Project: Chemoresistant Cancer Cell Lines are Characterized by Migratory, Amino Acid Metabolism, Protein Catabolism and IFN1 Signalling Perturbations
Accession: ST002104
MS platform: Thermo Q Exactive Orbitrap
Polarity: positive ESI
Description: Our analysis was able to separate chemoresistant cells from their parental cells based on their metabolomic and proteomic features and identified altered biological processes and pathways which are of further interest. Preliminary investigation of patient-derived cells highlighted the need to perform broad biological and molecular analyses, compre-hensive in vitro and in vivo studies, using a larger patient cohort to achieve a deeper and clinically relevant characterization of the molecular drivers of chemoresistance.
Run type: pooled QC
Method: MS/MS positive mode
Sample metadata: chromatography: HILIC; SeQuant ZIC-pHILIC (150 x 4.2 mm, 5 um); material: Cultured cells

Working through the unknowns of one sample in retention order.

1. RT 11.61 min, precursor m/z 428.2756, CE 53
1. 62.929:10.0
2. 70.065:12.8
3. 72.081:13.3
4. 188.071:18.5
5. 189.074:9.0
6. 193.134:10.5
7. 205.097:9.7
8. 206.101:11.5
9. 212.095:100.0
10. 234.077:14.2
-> Formula candidates: C21H38N3O6+, score 0.52. Top candidate: [M+H]+ of C21H37N3O6. Assuming C21H38N3O6+: fragment formulas: 234.077 C12H12NO4+, 205.097 C11H13N2O2+, 193.134 C11H17N2O+, 188.071 C11H10NO2+, 72.081 C4H10N+, 70.065 C4H8N+. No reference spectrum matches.

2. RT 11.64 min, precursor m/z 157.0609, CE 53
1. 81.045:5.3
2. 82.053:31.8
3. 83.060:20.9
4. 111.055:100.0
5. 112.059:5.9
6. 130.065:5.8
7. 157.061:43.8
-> [M+H]+ of C6H8N2O3, probably O=C(O)C(O)Cc1c[nH]cn1. Class: Azoles. Estimated probability 0.80.
Possible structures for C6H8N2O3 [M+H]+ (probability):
O=C(O)C(O)Cc1c[nH]cn1 0.80
something else 0.20
Peak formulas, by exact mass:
81.045 C4H5N2+ (*Cc1c[nH]cn1)
83.060 C4H7N2+ (*Cc1c[nH]cn1)
111.055 C5H7N2O+
157.061 C6H9N2O3+ precursor

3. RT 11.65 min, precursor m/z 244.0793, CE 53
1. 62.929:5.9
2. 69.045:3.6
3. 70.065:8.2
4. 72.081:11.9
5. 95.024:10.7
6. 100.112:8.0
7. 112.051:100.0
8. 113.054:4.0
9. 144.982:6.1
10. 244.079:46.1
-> Tentative composition C8H15NNaO6+. The call may need more than this one scan. The spectrum may be mixed.

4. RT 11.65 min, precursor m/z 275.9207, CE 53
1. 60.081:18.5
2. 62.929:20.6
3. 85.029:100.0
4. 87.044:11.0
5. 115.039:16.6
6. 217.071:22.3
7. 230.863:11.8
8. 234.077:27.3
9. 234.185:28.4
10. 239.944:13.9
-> By mass alone: 60.081 C3H10N+. No confident formula. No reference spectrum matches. The spectrum may be mixed.

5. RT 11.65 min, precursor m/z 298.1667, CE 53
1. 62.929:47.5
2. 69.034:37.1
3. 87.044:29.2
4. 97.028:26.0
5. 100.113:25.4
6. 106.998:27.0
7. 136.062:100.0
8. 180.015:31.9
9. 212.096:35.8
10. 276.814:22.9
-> By mass alone: 136.062 C5H6N5+, 100.113 C6H14N+, 97.028 C5H5O2+, 87.044 C4H7O2+, 69.034 C4H5O+. Often a marker: 136.062 (protonated adenine); isomers are possible. No confident formula. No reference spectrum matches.

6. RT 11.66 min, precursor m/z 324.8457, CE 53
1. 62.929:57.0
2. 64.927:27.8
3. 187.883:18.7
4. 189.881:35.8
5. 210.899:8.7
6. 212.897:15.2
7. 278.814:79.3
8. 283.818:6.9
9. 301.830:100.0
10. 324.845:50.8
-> Likely inorganic or metal-containing ion. Estimated probability 0.80.

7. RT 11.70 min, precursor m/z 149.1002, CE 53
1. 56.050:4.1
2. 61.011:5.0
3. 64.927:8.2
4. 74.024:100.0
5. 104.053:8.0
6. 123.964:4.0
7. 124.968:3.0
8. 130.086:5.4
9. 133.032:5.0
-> No confident formula. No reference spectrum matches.

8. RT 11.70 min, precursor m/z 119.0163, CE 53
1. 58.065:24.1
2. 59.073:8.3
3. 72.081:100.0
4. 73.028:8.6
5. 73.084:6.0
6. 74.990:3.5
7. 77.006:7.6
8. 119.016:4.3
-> Ion formula C4H7O2S+; adduct and structure open. Another ion of the same compound would help confirm this. Much of the strong signal is not assigned to this ion.
